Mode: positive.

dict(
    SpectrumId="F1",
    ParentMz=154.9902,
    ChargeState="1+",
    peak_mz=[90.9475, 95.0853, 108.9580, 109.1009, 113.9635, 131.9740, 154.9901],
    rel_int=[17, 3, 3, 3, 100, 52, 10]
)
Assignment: Reads as iron adduct ion (FeC4H7N2O+). (p = 0.92). RT = 9.6 min

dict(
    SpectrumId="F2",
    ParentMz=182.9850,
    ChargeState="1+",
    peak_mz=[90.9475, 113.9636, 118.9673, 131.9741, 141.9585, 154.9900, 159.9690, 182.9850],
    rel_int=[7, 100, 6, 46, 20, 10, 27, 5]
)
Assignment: Reads as inorganic or metal-containing ion. (p = 0.80). RT = 9.7 min

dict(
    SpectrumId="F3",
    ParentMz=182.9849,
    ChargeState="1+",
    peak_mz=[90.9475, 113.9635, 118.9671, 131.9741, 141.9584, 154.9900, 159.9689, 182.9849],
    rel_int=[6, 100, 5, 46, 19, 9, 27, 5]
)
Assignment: Reads as inorganic or metal-containing ion. (p = 0.80). RT = 9.7 min

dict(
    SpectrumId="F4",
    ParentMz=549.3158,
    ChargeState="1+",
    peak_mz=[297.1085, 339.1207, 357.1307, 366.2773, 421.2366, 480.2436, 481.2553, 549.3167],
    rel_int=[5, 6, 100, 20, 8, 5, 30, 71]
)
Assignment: Ion C32H46NaO6+, likely [M+Na]+ of C32H46O6; structure open. This scan alone may not settle the call. (p = 0.71). RT = 9.8 min.
Fragment ions: m/z 297.1085 C16H18NaO4+ | m/z 339.1207 C18H20NaO5+ | m/z 357.1307 C18H22NaO6+ loss of C14H24 | m/z 421.2366 C27H33O4+ loss of C5H13NaO2 | m/z 481.2553 C27H38NaO6+ loss of C5H8 | m/z 549.3167 precursor
Chance of each structure for C32H46O6 [M+Na]+: 0.15 C=C(C)C(CC=C(C)C)CC1(CC=C(C)C)C(=O)C2=C(OC(C)C(C)C2=O)C(C(CCC)CC(=O)O)=C1O | 0.12 C=C(C)CCC1(CC2CC(C(=C)C)C2(C)C)C(=O)C2=C(OC(C)C(C)C2=O)C(C(CCC)CC(=O)O)=C1O | 0.05 C=C(C)C1C(CC2(CC=C(C)C)C(=O)C(C(CCC)CC(=O)O)=C3OC(C)(C)CC(=O)C3=C2O)CC1(C)C | 0.04 C=C(C)CCC(CC1(CC=C(C)C)C(=O)C(C(CCC)CC(=O)O)=C(O)C2=C1OC(C)C(C)C2=O)C(=C)C | 0.64 other

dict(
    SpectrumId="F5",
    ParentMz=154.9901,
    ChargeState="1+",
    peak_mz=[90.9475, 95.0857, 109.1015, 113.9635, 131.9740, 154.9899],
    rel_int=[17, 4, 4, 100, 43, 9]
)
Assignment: Reads as iron adduct ion (FeC4H7N2O+). (p = 0.92). RT = 9.8 min

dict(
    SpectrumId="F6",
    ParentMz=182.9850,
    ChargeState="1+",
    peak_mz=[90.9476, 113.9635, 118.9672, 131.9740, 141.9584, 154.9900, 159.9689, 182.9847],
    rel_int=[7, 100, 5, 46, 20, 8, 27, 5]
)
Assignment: Reads as inorganic or metal-containing ion. (p = 0.80). RT = 9.8 min

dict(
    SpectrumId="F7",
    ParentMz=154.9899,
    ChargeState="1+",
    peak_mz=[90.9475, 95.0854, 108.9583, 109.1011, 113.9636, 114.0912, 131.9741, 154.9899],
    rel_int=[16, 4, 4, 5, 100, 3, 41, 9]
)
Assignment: Reads as iron adduct ion (FeC4H7N2O+). (p = 0.92). RT = 9.9 min

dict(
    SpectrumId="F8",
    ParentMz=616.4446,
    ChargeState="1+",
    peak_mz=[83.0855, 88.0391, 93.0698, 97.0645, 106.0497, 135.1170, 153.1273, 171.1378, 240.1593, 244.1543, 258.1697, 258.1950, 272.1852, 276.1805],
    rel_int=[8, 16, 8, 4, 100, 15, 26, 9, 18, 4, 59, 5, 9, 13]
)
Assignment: Low-mass fragments fit 171.1378 C10H19O2+, 153.1273 C10H17O+, 135.1170 C10H15+, 106.0497 C3H8NO3+, 93.0698 C7H9+, 88.0391 C3H6NO2+, 83.0855 C6H11+. RT = 9.9 min

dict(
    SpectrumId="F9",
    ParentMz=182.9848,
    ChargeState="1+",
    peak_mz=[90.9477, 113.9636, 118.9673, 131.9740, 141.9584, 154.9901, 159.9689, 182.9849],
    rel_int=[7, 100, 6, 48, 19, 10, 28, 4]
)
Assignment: Reads as inorganic or metal-containing ion. (p = 0.80). RT = 9.9 min

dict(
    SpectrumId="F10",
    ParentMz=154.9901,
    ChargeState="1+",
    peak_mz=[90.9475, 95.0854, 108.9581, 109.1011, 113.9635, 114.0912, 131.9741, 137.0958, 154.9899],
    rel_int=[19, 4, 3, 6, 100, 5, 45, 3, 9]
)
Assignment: Reads as iron adduct ion (FeC4H7N2O+). (p = 0.92). RT = 10.0 min

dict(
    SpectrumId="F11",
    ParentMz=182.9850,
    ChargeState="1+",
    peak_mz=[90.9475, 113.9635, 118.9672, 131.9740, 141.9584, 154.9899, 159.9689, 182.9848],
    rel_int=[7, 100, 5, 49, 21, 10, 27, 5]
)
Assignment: Reads as inorganic or metal-containing ion. (p = 0.80). RT = 10.0 min

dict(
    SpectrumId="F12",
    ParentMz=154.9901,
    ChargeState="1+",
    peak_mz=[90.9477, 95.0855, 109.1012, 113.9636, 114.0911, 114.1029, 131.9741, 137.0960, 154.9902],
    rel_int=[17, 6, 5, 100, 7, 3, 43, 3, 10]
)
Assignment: Reads as iron adduct ion (FeC4H7N2O+). (p = 0.92). RT = 10.1 min

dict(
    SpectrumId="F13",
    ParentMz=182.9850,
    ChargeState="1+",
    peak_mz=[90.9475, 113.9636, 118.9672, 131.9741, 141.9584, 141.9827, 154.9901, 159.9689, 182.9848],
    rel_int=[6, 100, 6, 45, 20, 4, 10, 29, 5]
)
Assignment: Reads as inorganic or metal-containing ion. (p = 0.80). RT = 10.1 min

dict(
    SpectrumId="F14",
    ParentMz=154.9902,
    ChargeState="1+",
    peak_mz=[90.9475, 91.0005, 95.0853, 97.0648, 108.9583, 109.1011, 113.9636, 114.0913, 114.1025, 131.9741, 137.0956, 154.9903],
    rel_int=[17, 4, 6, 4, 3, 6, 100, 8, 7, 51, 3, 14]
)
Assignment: Reads as iron adduct ion (FeC4H7N2O+). (p = 0.92). RT = 10.2 min

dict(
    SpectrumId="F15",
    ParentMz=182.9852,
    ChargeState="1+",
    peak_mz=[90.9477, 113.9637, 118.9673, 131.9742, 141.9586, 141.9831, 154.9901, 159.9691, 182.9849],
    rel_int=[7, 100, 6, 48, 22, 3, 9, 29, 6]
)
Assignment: Reads as inorganic or metal-containing ion. (p = 0.80). RT = 10.2 min

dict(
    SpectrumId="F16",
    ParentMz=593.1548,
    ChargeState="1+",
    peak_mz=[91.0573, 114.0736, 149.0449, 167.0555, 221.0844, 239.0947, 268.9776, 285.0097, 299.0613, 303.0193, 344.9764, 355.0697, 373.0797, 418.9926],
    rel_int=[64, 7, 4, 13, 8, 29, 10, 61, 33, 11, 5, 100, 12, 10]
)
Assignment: Reads as siloxane background ion. (p = 0.95). RT = 10.3 min

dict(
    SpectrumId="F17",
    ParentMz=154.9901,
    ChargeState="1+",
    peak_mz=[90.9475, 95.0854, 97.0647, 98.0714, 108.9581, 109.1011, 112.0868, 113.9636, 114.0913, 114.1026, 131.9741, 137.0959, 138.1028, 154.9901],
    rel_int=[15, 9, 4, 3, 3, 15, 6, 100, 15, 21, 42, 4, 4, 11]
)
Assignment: Reads as iron adduct ion (FeC4H7N2O+). This scan alone may not settle the call. (p = 0.90). RT = 10.3 min

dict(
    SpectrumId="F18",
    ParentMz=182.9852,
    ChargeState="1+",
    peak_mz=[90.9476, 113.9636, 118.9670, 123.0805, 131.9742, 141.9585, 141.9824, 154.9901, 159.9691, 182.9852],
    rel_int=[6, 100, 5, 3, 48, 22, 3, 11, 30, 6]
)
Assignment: Reads as inorganic or metal-containing ion. (p = 0.80). RT = 10.3 min

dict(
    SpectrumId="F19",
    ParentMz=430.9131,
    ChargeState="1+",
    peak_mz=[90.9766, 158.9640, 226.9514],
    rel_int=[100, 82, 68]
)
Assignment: Reads as salt cluster ion (C6H6O12Na7+). (p = 0.84). RT = 10.3 min

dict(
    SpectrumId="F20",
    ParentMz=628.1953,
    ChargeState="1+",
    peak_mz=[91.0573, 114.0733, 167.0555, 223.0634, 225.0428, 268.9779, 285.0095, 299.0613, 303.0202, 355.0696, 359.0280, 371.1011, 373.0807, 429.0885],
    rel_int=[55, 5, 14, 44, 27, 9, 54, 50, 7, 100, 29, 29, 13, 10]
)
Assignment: Reads as siloxane background ion. (p = 0.95). RT = 10.3 min

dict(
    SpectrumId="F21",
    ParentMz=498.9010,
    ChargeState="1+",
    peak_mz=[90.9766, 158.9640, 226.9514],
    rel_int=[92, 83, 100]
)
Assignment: Reads as salt cluster ion (C7H3O10F6Na6+). (p = 0.96). RT = 10.4 min

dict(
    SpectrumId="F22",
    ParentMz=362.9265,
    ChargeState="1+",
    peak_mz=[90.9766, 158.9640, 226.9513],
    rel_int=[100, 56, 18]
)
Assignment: Reads as inorganic or metal-containing ion. (p = 0.80). RT = 10.4 min

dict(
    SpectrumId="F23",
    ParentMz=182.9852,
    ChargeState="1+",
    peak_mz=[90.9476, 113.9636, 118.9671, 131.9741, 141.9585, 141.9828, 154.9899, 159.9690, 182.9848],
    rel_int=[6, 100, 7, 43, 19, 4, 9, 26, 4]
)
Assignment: Reads as inorganic or metal-containing ion. (p = 0.80). RT = 10.4 min

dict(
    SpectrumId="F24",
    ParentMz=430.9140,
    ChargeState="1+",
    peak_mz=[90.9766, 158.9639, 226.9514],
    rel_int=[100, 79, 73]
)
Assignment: Reads as salt cluster ion (C6H6O12Na7+). (p = 0.84). RT = 10.4 min

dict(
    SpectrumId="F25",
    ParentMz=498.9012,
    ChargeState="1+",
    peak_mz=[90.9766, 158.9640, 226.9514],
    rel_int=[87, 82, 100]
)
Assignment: Reads as salt cluster ion (C7H3O10F6Na6+). (p = 0.96). RT = 10.4 min

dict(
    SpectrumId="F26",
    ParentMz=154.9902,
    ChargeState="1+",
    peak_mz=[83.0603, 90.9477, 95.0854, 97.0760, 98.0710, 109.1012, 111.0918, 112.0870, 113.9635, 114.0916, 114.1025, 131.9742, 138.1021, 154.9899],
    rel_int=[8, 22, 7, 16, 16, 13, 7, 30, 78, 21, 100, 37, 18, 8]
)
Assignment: Reads as iron adduct ion (FeC4H7N2O+). This scan alone may not settle the call. (p = 0.90). RT = 10.5 min

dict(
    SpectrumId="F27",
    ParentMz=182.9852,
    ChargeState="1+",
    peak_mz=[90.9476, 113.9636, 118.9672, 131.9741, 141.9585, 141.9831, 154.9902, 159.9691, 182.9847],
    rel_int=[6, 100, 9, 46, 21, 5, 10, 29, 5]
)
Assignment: Reads as inorganic or metal-containing ion. (p = 0.80). RT = 10.5 min

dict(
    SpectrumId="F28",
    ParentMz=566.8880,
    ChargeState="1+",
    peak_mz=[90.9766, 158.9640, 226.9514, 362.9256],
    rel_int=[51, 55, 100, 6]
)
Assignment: Reads as inorganic or metal-containing ion. (p = 0.80). RT = 10.5 min

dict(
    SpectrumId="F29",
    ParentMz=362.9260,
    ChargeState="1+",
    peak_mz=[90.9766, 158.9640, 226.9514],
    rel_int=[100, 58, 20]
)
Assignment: Reads as inorganic or metal-containing ion. (p = 0.80). RT = 10.6 min

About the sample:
MS platform: Q Exactive
Treatment: post-column water (control)
Material: NIH natural product standard mixture
Data set: IIN - NIH Natural Products Post-Column Salt-Addition
Accession: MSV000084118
